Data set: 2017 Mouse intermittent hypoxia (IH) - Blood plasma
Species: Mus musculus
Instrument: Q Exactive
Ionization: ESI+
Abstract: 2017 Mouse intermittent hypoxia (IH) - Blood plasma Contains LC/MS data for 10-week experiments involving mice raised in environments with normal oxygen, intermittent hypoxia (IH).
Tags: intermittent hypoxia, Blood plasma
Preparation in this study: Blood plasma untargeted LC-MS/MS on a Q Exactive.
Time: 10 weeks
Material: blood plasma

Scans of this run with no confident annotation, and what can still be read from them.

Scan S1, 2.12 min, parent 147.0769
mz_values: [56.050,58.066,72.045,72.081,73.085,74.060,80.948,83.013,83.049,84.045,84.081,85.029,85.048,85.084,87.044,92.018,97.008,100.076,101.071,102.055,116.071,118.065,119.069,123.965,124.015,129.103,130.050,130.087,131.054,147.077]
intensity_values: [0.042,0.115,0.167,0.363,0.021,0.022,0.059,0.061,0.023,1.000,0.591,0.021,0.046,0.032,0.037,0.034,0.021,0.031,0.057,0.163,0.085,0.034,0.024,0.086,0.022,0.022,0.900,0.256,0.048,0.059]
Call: Tentatively Glutamine, NC(=O)CCC(N)C(=O)O or a related isomer (C5H10N2O3, [M+H]+). Class: Carboxylic acids and derivatives.
Chance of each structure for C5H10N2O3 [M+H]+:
- Glutamine, NC(=O)CCC(N)C(=O)O, p=0.45
- other, p=0.55
Peak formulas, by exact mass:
- 56.050: C3H6N+
- 58.066: C3H8N+
- 72.045: C3H6NO+
- 72.081: C4H10N+
- 83.013: C4H3O2+
- 84.045: C4H6NO+
- 101.071: C4H9N2O+
- 102.055: C4H8NO2+
- 130.050: C5H8NO3+
- 147.077: C5H11N2O3+ (precursor)

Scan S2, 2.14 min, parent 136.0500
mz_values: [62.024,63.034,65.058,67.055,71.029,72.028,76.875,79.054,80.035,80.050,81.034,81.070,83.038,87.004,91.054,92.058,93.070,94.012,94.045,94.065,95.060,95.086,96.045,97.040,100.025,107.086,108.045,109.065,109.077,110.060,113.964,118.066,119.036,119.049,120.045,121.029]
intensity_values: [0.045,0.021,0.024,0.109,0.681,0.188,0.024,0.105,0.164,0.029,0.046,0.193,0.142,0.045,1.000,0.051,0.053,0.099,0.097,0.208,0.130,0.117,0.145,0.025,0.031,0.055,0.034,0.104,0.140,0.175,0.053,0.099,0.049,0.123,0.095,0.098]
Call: By mass alone: 81.070 C6H9+, 67.055 C5H7+. Formula: undetermined. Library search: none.

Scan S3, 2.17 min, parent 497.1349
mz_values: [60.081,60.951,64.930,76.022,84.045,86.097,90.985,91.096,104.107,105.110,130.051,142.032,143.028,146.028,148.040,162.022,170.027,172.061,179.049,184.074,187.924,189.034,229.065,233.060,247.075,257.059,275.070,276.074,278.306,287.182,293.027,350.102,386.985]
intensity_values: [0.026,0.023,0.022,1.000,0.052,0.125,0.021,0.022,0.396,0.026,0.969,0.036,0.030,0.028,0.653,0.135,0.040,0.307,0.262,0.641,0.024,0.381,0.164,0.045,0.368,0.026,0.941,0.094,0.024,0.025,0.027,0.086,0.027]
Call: By mass alone: 130.051 C5H8NO3+, 104.107 C5H14NO+, 86.097 C5H12N+, 84.045 C4H6NO+. Possible markers: 104.107 (choline). Formula: undetermined. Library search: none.

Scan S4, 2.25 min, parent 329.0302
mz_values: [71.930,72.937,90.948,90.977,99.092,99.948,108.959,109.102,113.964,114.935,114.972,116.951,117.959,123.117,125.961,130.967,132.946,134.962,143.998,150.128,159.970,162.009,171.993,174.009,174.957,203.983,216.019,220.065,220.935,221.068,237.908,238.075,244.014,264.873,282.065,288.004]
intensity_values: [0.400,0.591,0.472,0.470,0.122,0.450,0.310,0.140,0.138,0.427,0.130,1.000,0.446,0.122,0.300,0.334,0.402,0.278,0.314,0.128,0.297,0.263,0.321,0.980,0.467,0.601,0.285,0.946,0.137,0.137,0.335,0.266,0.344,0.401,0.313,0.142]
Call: Reads as inorganic or metal-containing ion.

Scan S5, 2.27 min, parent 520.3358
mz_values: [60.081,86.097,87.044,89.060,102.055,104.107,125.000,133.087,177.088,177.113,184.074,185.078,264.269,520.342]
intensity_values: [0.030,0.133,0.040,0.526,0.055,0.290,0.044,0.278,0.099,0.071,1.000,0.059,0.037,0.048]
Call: By mass alone: 133.087 C6H13O3+, 104.107 C5H14NO+, 102.055 C4H8NO2+, 89.060 C4H9O2+, 86.097 C5H12N+. Possible markers: 133.087 (polyethylene glycol unit), 104.107 (choline), 89.060 (polyethylene glycol unit). Formula: undetermined. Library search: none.

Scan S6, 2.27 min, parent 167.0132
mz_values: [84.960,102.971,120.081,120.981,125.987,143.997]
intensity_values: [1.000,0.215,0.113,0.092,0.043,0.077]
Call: Probably not a sample metabolite as such: calcium adduct ion, CaC5H7N2O2+.

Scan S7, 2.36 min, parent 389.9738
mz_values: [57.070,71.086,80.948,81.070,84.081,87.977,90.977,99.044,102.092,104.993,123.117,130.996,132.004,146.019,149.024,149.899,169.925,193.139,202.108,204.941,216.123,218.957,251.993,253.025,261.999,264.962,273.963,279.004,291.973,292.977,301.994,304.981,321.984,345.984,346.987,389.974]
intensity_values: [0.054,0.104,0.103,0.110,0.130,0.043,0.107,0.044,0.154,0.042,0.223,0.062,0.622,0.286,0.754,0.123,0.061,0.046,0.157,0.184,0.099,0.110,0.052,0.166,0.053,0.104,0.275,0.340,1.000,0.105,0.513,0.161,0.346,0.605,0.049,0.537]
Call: Mass differences fit CO2 to 345.984. By mass alone: 123.117 C9H15+, 84.081 C5H10N+, 81.070 C6H9+, 71.086 C5H11+, 57.070 C4H9+. Formula: undetermined. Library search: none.

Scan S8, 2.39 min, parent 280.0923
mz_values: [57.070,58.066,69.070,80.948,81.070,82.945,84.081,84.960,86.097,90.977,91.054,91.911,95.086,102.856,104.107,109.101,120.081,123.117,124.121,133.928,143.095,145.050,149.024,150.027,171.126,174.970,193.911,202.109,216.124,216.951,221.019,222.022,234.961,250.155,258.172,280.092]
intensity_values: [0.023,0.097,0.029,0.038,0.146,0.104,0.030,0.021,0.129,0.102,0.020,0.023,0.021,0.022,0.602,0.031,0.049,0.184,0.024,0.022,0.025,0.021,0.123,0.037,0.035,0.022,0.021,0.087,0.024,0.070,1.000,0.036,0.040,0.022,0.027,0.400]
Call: [M+Na]+ of C8H20NO6P; best candidate, uncertain: Glycero-3-phosphocholine, C[N+](C)(C)CCOP(=O)([O-])OCC(O)CO. Class: Glycerophospholipids.
Chance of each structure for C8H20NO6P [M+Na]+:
- Glycero-3-phosphocholine, C[N+](C)(C)CCOP(=O)([O-])OCC(O)CO, p=0.68
- beta-glycerylphosphocholine, C[N+](C)(C)CCOP(=O)([O-])OC(CO)CO, p=0.07
- other, p=0.25
Peak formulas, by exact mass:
- 58.066: C3H8N+
- 81.070: C6H9+
- 86.097: C5H12N+
- 104.107: C5H14NO+
- 120.081: C8H10N+
- 221.019: C5H11NaO6P+
- 280.092: C8H20NNaO6P+ (precursor)

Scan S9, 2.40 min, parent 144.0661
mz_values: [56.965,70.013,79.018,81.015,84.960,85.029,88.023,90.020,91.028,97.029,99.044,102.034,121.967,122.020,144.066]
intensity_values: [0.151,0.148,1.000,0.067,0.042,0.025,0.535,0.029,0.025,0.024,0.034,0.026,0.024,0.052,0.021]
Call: Best ion formula, uncertain: C6H10NO3+. Another ion of the same compound would help confirm this.
Peak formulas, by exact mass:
- 79.018: C5H3O+
- 144.066: C6H10NO3+ (precursor)

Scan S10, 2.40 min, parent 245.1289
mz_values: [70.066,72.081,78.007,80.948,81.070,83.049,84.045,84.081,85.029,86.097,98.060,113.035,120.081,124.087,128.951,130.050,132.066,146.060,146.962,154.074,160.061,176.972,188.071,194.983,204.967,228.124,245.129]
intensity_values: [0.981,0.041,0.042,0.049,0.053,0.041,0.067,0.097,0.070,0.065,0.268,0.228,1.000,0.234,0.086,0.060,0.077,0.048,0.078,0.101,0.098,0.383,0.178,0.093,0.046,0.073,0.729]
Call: Tentatively cyclo(L-Phe-D-Pro), O=C1NC(Cc2ccccc2)C(=O)N2CCCC12 or a related isomer (C14H16N2O2, [M+H]+). Class: Carboxylic acids and derivatives.
Chance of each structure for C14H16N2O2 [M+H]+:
- cyclo(L-Phe-D-Pro), O=C1NC(Cc2ccccc2)C(=O)N2CCCC12, p=0.58
- other, p=0.42
Peak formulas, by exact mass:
- 70.066: C4H8N+
- 72.081: C4H10N+
- 81.070: C6H9+
- 83.049: C5H7O+
- 84.045: C4H6NO+
- 84.081: C5H10N+
- 85.029: C4H5O2+
- 86.097: C5H12N+
- 98.060: C5H8NO+
- 113.035: C4H5N2O2+
- 120.081: C8H10N+
- 146.060: C9H8NO+
- 154.074: C7H10N2O2+•
- 188.071: C11H10NO2+
- 245.129: C14H17N2O2+ (precursor)

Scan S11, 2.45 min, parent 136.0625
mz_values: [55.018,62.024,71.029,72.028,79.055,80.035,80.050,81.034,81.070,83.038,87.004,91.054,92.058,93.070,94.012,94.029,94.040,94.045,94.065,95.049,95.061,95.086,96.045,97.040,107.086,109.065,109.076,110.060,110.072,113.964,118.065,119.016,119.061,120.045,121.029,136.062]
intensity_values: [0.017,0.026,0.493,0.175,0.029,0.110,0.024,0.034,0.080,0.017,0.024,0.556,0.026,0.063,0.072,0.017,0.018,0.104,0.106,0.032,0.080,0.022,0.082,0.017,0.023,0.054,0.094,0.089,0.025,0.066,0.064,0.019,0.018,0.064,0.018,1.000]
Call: Best ion formula, uncertain: C5H6N5+.

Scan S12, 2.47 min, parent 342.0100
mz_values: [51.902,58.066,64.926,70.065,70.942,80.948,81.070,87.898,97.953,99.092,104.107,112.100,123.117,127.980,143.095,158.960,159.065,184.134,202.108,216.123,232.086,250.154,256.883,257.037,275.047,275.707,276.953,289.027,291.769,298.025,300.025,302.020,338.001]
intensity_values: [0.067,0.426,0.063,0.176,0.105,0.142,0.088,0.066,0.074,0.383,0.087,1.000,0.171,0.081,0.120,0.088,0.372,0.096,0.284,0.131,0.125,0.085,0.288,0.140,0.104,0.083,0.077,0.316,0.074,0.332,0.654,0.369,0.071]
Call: By mass alone: 123.117 C9H15+, 104.107 C5H14NO+, 99.092 C5H11N2+, 81.070 C6H9+, 70.065 C4H8N+, 58.066 C3H8N+. Possible markers: 70.065 (proline immonium). Formula: undetermined. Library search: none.

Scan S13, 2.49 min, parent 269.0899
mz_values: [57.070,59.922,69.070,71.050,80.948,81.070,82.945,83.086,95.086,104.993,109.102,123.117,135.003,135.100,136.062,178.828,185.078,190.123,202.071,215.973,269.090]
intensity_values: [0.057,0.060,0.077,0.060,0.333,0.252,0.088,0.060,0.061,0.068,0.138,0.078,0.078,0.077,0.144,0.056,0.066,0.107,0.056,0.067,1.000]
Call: Ion formula C13H14N2NaO3+; adduct and structure open. Another ion of the same compound would help confirm this.

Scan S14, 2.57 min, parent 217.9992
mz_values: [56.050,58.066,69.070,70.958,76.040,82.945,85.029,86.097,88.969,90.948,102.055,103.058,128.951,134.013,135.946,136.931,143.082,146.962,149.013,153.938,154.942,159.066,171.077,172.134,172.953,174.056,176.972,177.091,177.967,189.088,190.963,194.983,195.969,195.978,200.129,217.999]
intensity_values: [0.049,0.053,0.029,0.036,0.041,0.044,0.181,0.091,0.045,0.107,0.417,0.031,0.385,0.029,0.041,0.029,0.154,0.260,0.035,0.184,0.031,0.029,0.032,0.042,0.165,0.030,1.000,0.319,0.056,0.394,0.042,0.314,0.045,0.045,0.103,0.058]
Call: Probably not a sample metabolite as such: iron adduct ion, FeC5H10N2O4+.

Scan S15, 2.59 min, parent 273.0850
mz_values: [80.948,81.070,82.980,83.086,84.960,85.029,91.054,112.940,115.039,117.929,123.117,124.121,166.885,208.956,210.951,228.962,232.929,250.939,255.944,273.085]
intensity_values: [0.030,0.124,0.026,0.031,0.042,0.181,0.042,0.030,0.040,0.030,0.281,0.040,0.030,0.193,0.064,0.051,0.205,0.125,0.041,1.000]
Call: Ion formula C12H14N2NaO4+; adduct and structure open. Another ion of the same compound would help confirm this.

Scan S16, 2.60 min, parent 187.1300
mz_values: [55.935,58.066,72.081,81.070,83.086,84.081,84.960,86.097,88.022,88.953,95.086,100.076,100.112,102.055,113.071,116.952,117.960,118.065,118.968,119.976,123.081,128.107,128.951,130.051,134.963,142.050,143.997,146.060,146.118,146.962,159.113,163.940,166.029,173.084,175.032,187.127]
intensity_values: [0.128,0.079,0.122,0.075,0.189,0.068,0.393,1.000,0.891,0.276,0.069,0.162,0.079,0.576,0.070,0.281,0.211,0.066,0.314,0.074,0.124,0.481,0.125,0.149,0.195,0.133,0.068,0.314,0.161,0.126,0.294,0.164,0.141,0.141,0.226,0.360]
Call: By mass alone: 113.071 C5H9N2O+. Formula: undetermined. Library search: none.
